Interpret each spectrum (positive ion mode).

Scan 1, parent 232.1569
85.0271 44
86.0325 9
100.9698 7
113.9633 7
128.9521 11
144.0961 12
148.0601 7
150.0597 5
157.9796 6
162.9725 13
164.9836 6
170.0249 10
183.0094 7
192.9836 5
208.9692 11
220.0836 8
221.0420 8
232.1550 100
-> Best ion formula, uncertain: C11H22NO4+. It comes off at 82 s.

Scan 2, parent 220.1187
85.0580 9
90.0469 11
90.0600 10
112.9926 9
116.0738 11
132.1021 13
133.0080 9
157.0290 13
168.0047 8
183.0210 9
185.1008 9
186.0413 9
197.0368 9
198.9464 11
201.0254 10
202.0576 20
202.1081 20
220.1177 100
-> Best ion formula, uncertain: C9H18NO5+. It comes off at 79 s.

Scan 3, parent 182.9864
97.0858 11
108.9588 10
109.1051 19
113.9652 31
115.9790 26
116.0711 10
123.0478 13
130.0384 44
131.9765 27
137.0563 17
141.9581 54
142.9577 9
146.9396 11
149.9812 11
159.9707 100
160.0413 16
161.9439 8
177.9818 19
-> Likely inorganic or metal-containing ion. It comes off at 89 s.

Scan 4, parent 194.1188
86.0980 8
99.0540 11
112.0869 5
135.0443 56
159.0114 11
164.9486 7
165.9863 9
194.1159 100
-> Best ion formula, uncertain: C11H16NO2+. It comes off at 85 s.
Candidates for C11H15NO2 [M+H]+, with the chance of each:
  1,3-Benzodioxolylbutanamine, CCC(N)Cc1ccc2c(c1)OCO2 (0.08)
  N-(1,3-benzodioxol-5-ylmethyl)propan-2-amine, CC(C)NCc1ccc2c(c1)OCO2 (0.03)
  other (0.89)
Annotated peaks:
  m/z 86.0980 C5H12N+
  m/z 135.0443 C8H7O2+ (loss of C3H9N)

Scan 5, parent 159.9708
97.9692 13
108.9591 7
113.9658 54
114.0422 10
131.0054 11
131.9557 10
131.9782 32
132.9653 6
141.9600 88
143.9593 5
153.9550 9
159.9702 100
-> Likely inorganic or metal-containing ion. It comes off at 62 s.

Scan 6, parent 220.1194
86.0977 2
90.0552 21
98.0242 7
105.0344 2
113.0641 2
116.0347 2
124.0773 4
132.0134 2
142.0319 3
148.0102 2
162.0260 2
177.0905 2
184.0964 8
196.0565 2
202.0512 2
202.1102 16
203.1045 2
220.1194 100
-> [M+H]+ of C9H17NO5, probably pantothenic acid, CC(C)(CO)C(O)C(=O)NCCC(=O)O. Likely class: Organooxygen compounds. It comes off at 86 s.
Candidates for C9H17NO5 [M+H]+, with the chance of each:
  pantothenic acid, CC(C)(CO)C(O)C(=O)NCCC(=O)O (0.84)
  other (0.16)
Annotated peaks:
  m/z 86.0977 C5H12N+
  m/z 90.0552 C3H8NO2+
  m/z 98.0242 C4H4NO2+
  m/z 105.0344 C7H5O+
  m/z 116.0347 C4H6NO3+ from *C(=O)NCCC(=O)O
  m/z 124.0773 C7H10NO+ (loss of C2H8O4)
  m/z 184.0964 C9H14NO3+ (loss of 2 H2O)
  m/z 202.1102 C9H16NO4+ (loss of H2O)
  m/z 220.1194 C9H18NO5+ (precursor)

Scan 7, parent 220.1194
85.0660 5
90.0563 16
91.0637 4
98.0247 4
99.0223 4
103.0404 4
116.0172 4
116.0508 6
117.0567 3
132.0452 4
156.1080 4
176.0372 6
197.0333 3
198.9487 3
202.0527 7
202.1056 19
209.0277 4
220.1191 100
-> Likely formula C9H17NO5 ([M+H]+, ion C9H18NO5+). It comes off at 83 s.

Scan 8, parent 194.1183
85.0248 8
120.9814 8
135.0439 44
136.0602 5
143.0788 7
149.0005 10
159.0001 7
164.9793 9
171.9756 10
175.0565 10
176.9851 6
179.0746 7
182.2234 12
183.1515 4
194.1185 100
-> Best ion formula, uncertain: C11H16NO2+. It comes off at 87 s.

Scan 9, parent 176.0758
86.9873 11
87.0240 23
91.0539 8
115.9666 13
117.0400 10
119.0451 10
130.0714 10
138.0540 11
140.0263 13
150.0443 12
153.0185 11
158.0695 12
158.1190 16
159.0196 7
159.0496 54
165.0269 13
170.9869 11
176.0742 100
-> The ion is C7H14NO2S+. This scan alone may not settle the call. It comes off at 87 s.

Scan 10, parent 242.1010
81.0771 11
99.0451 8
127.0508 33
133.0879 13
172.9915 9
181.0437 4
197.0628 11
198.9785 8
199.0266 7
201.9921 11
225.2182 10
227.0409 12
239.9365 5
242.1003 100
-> The ion is C9H17NNaO5+. This ion alone may not settle the call. It comes off at 85 s.

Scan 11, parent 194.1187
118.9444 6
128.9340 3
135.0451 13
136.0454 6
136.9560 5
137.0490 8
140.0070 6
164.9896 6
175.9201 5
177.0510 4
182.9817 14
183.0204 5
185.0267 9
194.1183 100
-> Best ion formula, uncertain: C11H16NO2+. This scan alone may not settle the call. It comes off at 82 s.

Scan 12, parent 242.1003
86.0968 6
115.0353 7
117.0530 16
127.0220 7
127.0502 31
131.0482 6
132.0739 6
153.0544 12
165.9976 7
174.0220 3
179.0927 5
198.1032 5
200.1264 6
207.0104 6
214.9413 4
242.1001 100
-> Best ion formula, uncertain: C9H17NNaO5+. This ion alone may not settle the call. It comes off at 84 s.

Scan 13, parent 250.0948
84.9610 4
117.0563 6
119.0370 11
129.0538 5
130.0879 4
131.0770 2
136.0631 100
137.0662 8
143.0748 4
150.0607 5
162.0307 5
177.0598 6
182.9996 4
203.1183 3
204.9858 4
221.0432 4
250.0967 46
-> Likely formula C10H11N5O3 ([M+H]+, ion C10H12N5O3+). This scan alone may not settle the call. It comes off at 84 s.
Candidates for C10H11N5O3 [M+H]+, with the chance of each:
  Nc1ncnc2c1ncn2C1OC(CO)C=C1O (0.08)
  Nc1ncnc2c1ncn2C1C=C(O)C(CO)O1 (in silico) (0.05)
  Nc1ncnc2c1ncn2C1OC(CO)C2OC21 (0.03)
  other (0.84)
Annotated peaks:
  m/z 117.0563 C5H9O3+
  m/z 136.0631 C5H6N5+
  m/z 162.0307 C7H4N3O2+ (loss of C3H8N2O)
  m/z 250.0967 C10H12N5O3+ (precursor)

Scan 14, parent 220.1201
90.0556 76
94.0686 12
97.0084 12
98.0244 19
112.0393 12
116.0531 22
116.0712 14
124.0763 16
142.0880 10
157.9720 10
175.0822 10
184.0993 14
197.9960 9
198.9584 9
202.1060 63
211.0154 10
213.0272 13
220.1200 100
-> Tentatively pantothenic acid, CC(C)(CO)C(O)C(=O)NCCC(=O)O (C9H17NO5, [M+H]+). It comes off at 82 s.
Candidates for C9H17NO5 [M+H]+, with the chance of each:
  pantothenic acid, CC(C)(CO)C(O)C(=O)NCCC(=O)O (0.56)
  2-[(2,4-dihydroxy-3,3-dimethylbutanoyl)amino]propanoic acid, CC(NC(=O)C(O)C(C)(C)CO)C(=O)O (0.03)
  other (0.41)
Annotated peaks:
  m/z 90.0556 C3H8NO2+
  m/z 98.0244 C4H4NO2+
  m/z 112.0393 C5H6NO2+
  m/z 116.0712 C5H10NO2+
  m/z 124.0763 C7H10NO+ (loss of C2H8O4)
  m/z 142.0880 C7H12NO2+ (loss of C2H6O3)
  m/z 184.0993 C9H14NO3+ (loss of 2 H2O)
  m/z 202.1060 C9H16NO4+ (loss of H2O)
  m/z 220.1200 C9H18NO5+ (precursor)

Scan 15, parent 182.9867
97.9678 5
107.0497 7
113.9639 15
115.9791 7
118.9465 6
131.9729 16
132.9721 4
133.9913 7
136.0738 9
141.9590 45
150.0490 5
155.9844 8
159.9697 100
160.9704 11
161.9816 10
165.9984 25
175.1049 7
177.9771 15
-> Likely inorganic or metal-containing ion. It comes off at 87 s.

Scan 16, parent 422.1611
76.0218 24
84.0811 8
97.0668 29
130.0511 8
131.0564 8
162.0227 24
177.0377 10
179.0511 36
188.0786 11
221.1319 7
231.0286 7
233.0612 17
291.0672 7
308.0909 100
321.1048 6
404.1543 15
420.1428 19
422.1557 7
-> Likely formula C16H27N3O8S ([M+H]+, ion C16H28N3O8S+). It comes off at 90 s.
Candidates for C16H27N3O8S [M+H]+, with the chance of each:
  CCC(O)C(CC=O)SCC(NC(=O)CCC(N)C(=O)O)C(=O)NCC(=O)O (in silico) (0.11)
  other (0.89)
Annotated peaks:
  m/z 76.0218 C2H6NS+
  m/z 84.0811 C5H10N+
  m/z 97.0668 C6H9O+
  m/z 130.0511 C5H8NO3+
  m/z 162.0227 C5H8NO3S+
  m/z 177.0377 C10H9OS+
  m/z 233.0612 C8H13N2O4S+
  m/z 321.1048 C13H21O7S+
  m/z 404.1543 C16H26N3O7S+ (loss of H2O)

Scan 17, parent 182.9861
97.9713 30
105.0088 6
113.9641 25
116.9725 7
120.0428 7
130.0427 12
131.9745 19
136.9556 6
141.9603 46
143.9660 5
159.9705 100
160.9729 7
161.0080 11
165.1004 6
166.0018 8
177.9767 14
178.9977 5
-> Likely inorganic or metal-containing ion. It comes off at 90 s.

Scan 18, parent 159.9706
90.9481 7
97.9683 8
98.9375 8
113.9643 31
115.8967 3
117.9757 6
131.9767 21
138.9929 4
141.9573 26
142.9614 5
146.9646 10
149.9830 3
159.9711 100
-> Likely inorganic or metal-containing ion. It comes off at 59 s.

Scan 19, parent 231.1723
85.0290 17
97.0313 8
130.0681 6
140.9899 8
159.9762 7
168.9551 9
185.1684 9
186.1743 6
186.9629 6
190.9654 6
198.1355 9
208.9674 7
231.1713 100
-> The ion is C11H23N2O3+. This scan alone may not settle the call. It comes off at 96 s.

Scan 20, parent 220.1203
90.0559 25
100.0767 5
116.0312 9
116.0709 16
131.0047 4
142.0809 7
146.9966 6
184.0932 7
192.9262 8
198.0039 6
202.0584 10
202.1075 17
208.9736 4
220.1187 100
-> Likely formula C9H17NO5 ([M+H]+, ion C9H18NO5+). It comes off at 80 s.
Candidates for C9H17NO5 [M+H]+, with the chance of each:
  pantothenic acid, CC(C)(CO)C(O)C(=O)NCCC(=O)O (0.33)
  other (0.67)
Annotated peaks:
  m/z 90.0559 C3H8NO2+
  m/z 100.0767 C5H10NO+
  m/z 116.0709 C5H10NO2+
  m/z 202.1075 C9H16NO4+ (loss of H2O)
  m/z 220.1187 C9H18NO5+ (precursor)

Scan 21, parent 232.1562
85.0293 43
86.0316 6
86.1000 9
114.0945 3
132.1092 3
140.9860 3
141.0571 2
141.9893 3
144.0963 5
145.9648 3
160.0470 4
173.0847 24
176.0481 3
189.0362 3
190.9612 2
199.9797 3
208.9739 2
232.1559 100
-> The ion is C11H22NO4+. It comes off at 91 s.

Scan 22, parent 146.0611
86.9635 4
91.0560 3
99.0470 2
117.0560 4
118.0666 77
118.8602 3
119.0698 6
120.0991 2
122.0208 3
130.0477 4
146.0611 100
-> The ion is C9H8NO+. This scan alone may not settle the call. It comes off at 92 s.
Annotated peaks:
  m/z 91.0560 C7H7+ (loss of C2HNO)
  m/z 118.0666 C8H8N+ (loss of CO)
  m/z 146.0611 C9H8NO+ (precursor)

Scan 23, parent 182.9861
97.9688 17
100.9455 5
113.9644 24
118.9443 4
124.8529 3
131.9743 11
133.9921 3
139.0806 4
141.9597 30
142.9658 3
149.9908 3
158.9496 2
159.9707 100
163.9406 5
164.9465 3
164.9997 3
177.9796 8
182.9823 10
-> Likely inorganic or metal-containing ion. It comes off at 57 s.

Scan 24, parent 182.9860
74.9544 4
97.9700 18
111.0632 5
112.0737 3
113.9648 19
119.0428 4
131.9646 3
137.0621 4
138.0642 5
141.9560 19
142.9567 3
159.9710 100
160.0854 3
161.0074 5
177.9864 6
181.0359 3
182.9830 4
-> Likely inorganic or metal-containing ion. It comes off at 95 s.

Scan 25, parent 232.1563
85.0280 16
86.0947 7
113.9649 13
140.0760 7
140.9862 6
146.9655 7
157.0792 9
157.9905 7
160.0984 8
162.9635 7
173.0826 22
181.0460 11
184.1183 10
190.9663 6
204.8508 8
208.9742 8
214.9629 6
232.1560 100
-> The ion is C11H22NO4+. This scan alone may not settle the call. It comes off at 81 s.

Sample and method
Organism or sample type: Mus musculus
Instrument: Bruker impact HD (Q-TOF)
Preparation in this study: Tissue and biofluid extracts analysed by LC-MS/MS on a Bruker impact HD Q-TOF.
Treatment: poly(I:C) (maternal immune stimulation)
Time: embryonic day 17.5
Material: fetal brain
Project: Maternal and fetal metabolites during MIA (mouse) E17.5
